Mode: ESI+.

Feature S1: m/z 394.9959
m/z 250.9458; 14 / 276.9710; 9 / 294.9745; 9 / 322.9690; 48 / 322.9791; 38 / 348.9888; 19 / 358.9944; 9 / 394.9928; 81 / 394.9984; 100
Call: Likely inorganic or metal-containing ion. tR 36 s.

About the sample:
Sample origin: Homo sapiens
Preparation in this study: Plasma lipid extraction; UPLC (ACQUITY H-Class) coupled to TripleTOF 5600 mass spectrometer.
This injection: clinical group: cervical cancer; material: plasma
Data set: Comparable plasma lipid changes in patients with high-grade cervical intraepithelial neoplasia and patients with cervical cancer
